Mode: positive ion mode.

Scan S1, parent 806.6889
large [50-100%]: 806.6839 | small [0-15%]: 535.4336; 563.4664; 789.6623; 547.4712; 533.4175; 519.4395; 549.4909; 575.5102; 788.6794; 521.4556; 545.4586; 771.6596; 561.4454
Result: Best ion formula, uncertain: C49H92NO7+. Retention time: 8.7 min.
Annotated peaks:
- m/z 806.6839 precursor
- m/z 789.6623 C49H89O7+ (NH3 lost)
- m/z 788.6794 C49H90NO6+ (H2O lost)
- m/z 563.4664 C35H63O5+
- m/z 547.4712 C35H63O4+
- m/z 545.4586 C35H61O4+
- m/z 535.4336 C33H59O5+
- m/z 533.4175 C33H57O5+
- m/z 521.4556 C33H61O4+
- m/z 519.4395 C33H59O4+

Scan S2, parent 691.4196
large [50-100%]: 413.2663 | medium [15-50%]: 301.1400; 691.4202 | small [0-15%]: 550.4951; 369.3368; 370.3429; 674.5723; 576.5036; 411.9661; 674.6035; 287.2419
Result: Likely formula C40H60O8 ([M+Na]+, ion C40H60NaO8+). Retention time: 8.5 min.
Annotated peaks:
- m/z 691.4202 precursor
- m/z 369.3368 C23H45O3+
- m/z 301.1400 C16H22NaO4+

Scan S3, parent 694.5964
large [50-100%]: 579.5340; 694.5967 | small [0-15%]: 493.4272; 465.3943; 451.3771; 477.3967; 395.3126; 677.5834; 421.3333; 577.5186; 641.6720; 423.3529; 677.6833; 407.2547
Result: Best ion formula, uncertain: C42H80NO6+. Retention time: 8.8 min.
Annotated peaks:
- m/z 694.5967 precursor
- m/z 579.5340 C37H71O4+ (C5H9NO2 lost)
- m/z 493.4272 C31H57O4+
- m/z 465.3943 C29H53O4+
- m/z 451.3771 C28H51O4+
- m/z 395.3126 C24H43O4+

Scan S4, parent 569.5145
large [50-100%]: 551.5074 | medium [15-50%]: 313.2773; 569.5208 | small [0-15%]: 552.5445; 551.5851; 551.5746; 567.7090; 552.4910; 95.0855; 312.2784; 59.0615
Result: Best ion formula, uncertain: C35H69O5+. Another ion of the same compound would help confirm this. Retention time: 8.0 min.

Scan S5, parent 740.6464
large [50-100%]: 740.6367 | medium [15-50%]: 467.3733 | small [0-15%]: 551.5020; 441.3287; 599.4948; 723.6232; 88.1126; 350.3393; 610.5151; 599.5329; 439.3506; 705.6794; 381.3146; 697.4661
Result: Best ion formula, uncertain: C44H86NO7+. Retention time: 8.4 min.
Annotated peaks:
- m/z 740.6367 precursor
- m/z 551.5020 C35H67O4+ (C9H19NO3 lost)
- m/z 467.3733 C28H51O5+

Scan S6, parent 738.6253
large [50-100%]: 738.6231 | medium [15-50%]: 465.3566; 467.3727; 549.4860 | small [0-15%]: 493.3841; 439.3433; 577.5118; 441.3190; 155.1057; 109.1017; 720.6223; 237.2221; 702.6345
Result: Tentatively CCCCCC=CCC=CCCCCCCCC(=O)OCC(CO)COC(=O)CCCC(=O)OC(CCCCCCCC)CCCCCCCC or a related isomer (C44H80O7, [M+NH4]+). Retention time: 8.0 min.
Annotated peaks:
- m/z 738.6231 precursor
- m/z 549.4860 C35H65O4+ (C9H19NO3 lost)
- m/z 467.3727 C28H51O5+
- m/z 465.3566 C28H49O5+

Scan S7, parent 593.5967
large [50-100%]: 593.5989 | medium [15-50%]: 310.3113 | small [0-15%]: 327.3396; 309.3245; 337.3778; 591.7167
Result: [M+H]+ of C38H76N2O2; probably CCCCCCCCCCCCCCCCCC(=O)NCCNC(=O)CCCCCCCCCCCCCCCCC or a near isomer. Likely class: Fatty Acyls. Retention time: 8.2 min.
Annotated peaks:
- m/z 593.5989 precursor
- m/z 310.3113 C20H40NO+
- m/z 309.3245 C20H41N2+
Possible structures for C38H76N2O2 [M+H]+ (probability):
- 0.75 CCCCCCCCCCCCCCCCCC(=O)NCCNC(=O)CCCCCCCCCCCCCCCCC
- 0.25 not listed

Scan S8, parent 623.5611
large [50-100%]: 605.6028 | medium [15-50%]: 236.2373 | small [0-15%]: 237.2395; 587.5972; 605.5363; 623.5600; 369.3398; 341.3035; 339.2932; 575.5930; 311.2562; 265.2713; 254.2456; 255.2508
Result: Composition C39H75O5+; not identified further. Much of the strong signal is not assigned to this ion. Retention time: 8.5 min.

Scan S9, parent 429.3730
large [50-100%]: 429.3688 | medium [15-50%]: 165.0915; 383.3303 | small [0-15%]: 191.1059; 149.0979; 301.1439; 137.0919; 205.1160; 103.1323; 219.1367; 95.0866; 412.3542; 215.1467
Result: Precursor loses C2H6O to 383.3303. Ranked ion formulas (unconfirmed): C29H49O2+ (score 0.82, explains 48%). Assuming C29H49O2+: fragments: 383.3303 C27H43O+, 219.1367 C14H19O2+, 191.1059 C12H15O2+, 165.0915 C10H13O2+. Retention time: 8.3 min.

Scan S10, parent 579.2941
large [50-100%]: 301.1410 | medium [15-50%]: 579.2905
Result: Best ion formula, uncertain: C32H44NaO8+. A better scan would help confirm this. Retention time: 8.3 min.
Annotated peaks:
- m/z 579.2905 precursor
- m/z 301.1410 C16H22NaO4+

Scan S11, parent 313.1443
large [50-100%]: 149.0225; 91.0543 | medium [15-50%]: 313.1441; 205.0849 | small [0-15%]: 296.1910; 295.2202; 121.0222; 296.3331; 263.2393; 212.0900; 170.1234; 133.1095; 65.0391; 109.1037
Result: [M+H]+ of C19H20O4; probably Benzyl butyl phthalate, CCCCOC(=O)c1ccccc1C(=O)OCc1ccccc1 or a near isomer. Likely class: Benzene and substituted derivatives. Retention time: 8.5 min.
Annotated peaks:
- m/z 313.1441 precursor
- m/z 205.0849 C12H13O3+ (C7H8O lost)
- m/z 149.0225 C8H5O3+ (C11H16O lost)
- m/z 91.0543 C7H7+
Possible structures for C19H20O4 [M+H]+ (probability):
- 0.45 Benzyl butyl phthalate, CCCCOC(=O)c1ccccc1C(=O)OCc1ccccc1
- 0.55 not listed

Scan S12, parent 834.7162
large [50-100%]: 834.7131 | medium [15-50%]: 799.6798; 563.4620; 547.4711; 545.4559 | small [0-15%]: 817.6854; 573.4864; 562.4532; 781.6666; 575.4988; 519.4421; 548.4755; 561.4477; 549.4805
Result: Best ion formula, uncertain: C51H96NO7+. Retention time: 8.6 min.
Annotated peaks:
- m/z 834.7131 precursor
- m/z 817.6854 C51H93O7+ (NH3 lost)
- m/z 799.6798 C51H91O6+ (H2O + NH3 lost)
- m/z 781.6666 C51H89O5+ (2 H2O + NH3 lost)
- m/z 573.4864 C37H65O4+
- m/z 561.4477 C35H61O5+
- m/z 547.4711 C35H63O4+
- m/z 545.4559 C35H61O4+
- m/z 519.4421 C33H59O4+

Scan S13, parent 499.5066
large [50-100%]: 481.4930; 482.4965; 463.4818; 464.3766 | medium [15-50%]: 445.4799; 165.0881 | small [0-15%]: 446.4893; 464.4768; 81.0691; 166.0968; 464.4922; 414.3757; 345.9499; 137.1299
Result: Low-mass fragments fit 166.0968 C8H12N3O+, 81.0691 C6H9+. Retention time: 8.0 min.

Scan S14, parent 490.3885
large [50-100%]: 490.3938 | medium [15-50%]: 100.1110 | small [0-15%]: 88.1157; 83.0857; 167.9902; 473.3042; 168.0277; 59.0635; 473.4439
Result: Ranked ion formulas (unconfirmed): C30H52NO4+ (score 0.52, explains 46%). If right, neutral C30H51NO4, [M+H]+. Assuming C30H52NO4+: main product ions: 100.1110 C6H14N+, 83.0857 C6H11+. Retention time: 8.5 min.

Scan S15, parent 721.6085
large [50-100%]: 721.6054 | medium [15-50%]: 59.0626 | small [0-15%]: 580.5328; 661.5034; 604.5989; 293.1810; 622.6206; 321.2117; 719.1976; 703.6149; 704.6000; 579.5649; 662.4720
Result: Composition C43H81N2O6+; not identified further. Another ion of the same compound would help confirm this. Retention time: 8.5 min.

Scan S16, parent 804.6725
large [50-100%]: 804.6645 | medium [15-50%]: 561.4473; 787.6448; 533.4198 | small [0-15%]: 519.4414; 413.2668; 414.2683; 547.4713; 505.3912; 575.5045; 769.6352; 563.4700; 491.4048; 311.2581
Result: Best ion formula, uncertain: C49H90NO7+. Retention time: 8.3 min.
Annotated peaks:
- m/z 804.6645 precursor
- m/z 787.6448 C49H87O7+ (NH3 lost)
- m/z 769.6352 C49H85O6+ (H2O + NH3 lost)
- m/z 575.5045 C37H67O4+
- m/z 561.4473 C35H61O5+
- m/z 547.4713 C35H63O4+
- m/z 533.4198 C33H57O5+
- m/z 519.4414 C33H59O4+
- m/z 413.2668 C26H37O4+

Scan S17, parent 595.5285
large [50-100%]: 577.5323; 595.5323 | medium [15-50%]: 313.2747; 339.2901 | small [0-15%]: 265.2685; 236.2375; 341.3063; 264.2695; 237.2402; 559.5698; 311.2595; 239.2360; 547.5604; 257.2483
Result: Composition C37H71O5+; not identified further. A better scan would help confirm this. Retention time: 8.0 min.

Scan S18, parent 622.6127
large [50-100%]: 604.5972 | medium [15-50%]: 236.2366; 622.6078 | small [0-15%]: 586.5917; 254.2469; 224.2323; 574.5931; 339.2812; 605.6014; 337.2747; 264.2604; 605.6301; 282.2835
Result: Composition C40H80NO3+; not identified further. A better scan would help confirm this. Retention time: 8.5 min.

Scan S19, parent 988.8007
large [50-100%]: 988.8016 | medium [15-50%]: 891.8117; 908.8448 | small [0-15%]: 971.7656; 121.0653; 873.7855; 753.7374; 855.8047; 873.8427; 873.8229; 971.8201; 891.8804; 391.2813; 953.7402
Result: Precursor loses SO3 to 908.8448. Low-mass fragments fit 121.0653 C8H9O+. Retention time: 8.5 min.

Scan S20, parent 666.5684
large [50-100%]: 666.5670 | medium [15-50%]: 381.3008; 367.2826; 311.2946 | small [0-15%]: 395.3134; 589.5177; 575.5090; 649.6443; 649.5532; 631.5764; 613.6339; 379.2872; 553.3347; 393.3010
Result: Best ion formula, uncertain: C40H76NO6+. Retention time: 8.3 min.
Annotated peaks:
- m/z 666.5670 precursor
- m/z 589.5177 C38H69O4+ (C2H7NO2 lost)
- m/z 395.3134 C24H43O4+
- m/z 393.3010 C24H41O4+
- m/z 381.3008 C23H41O4+
- m/z 367.2826 C22H39O4+
- m/z 311.2946 C20H39O2+

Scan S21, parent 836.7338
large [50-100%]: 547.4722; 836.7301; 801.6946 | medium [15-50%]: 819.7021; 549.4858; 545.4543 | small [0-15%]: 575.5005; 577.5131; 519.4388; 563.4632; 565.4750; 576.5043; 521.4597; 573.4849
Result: Best ion formula, uncertain: C51H98NO7+. Retention time: 8.7 min.
Annotated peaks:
- m/z 836.7301 precursor
- m/z 819.7021 C51H95O7+ (NH3 lost)
- m/z 801.6946 C51H93O6+ (H2O + NH3 lost)
- m/z 575.5005 C37H67O4+
- m/z 563.4632 C35H63O5+
- m/z 549.4858 C35H65O4+
- m/z 547.4722 C35H63O4+
- m/z 519.4388 C33H59O4+

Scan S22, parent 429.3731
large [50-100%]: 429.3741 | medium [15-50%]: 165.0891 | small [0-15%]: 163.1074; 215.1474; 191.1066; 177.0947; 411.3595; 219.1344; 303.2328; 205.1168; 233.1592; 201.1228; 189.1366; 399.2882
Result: Composition C29H49O2+; not identified further. A better scan would help confirm this. Retention time: 8.7 min.

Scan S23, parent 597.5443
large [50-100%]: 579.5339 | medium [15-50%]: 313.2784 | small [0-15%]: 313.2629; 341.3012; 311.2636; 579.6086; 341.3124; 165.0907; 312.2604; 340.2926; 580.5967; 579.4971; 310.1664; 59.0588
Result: Best ion formula, uncertain: C37H73O5+. Retention time: 8.4 min.
Annotated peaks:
- m/z 579.5339 C37H71O4+ (H2O lost)
- m/z 165.0907 C10H13O2+

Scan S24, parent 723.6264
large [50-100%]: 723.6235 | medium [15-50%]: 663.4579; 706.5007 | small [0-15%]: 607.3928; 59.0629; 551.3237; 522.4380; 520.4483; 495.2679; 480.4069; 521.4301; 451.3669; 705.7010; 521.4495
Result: Best ion formula, uncertain: C43H83N2O6+. Another ion of the same compound would help confirm this. Retention time: 8.8 min.

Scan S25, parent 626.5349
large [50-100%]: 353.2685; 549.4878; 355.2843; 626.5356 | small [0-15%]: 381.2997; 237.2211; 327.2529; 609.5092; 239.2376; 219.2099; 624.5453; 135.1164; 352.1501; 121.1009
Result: Best ion formula, uncertain: C37H72NO6+. Retention time: 7.9 min.
Annotated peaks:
- m/z 626.5356 precursor
- m/z 549.4878 C35H65O4+ (C2H7NO2 lost)
- m/z 381.2997 C23H41O4+
- m/z 355.2843 C21H39O4+
- m/z 353.2685 C21H37O4+
- m/z 237.2211 C16H29O+

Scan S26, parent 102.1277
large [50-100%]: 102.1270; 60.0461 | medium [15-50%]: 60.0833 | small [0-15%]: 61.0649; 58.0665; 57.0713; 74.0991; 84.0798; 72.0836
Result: Best ion formula, uncertain: C6H16N+. Retention time: 8.2 min.

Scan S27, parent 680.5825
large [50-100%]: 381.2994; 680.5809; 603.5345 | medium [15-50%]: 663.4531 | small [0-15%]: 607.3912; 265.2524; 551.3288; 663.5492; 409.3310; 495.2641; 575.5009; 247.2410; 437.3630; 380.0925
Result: Best ion formula, uncertain: C41H78NO6+. Retention time: 8.5 min.
Annotated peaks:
- m/z 680.5809 precursor
- m/z 603.5345 C39H71O4+ (C2H7NO2 lost)
- m/z 409.3310 C25H45O4+
- m/z 381.2994 C23H41O4+
- m/z 265.2524 C18H33O+

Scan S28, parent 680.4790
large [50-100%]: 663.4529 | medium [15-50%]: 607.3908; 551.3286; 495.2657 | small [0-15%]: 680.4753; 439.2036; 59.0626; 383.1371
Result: [M+NH4]+ of C42H63O4P, probably Tris(2,4-di-tert-butylphenyl)phosphate, CC(C)(C)c1ccc(OP(=O)(Oc2ccc(C(C)(C)C)cc2C(C)(C)C)Oc2ccc(C(C)(C)C)cc2C(C)(C)C)c(C(C)(C)C)c1. Likely class: Organic phosphoric acids and derivatives. Retention time: 8.0 min.
Annotated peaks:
- m/z 680.4753 precursor
- m/z 663.4529 C42H64O4P+ (NH3 lost)
- m/z 607.3908 C38H56O4P+ (C4H11N lost)
- m/z 551.3286 C34H48O4P+ (C8H19N lost)
- m/z 495.2657 C30H40O4P+ (C12H27N lost)
Possible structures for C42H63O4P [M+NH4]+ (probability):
- 0.73 Tris(2,4-di-tert-butylphenyl)phosphate, CC(C)(C)c1ccc(OP(=O)(Oc2ccc(C(C)(C)C)cc2C(C)(C)C)Oc2ccc(C(C)(C)C)cc2C(C)(C)C)c(C(C)(C)C)c1
- 0.04 tris(3,5-ditert-butylphenyl) phosphate, CC(C)(C)c1cc(OP(=O)(Oc2cc(C(C)(C)C)cc(C(C)(C)C)c2)Oc2cc(C(C)(C)C)cc(C(C)(C)C)c2)cc(C(C)(C)C)c1
- 0.23 not listed

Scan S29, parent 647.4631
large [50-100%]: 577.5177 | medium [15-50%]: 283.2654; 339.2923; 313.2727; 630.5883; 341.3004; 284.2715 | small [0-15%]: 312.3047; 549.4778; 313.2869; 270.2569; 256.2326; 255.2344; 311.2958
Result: Best ion formula, uncertain: C35H68O8P+. A better scan would help confirm this. Retention time: 8.0 min.

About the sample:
Sample origin: Aedes albopictus
Material: eggs
Time: 11 days post-oviposition
Treatment: short day photoperiod (8h light:16h dark), diapause
Method: QTOF positive mode
Dataset: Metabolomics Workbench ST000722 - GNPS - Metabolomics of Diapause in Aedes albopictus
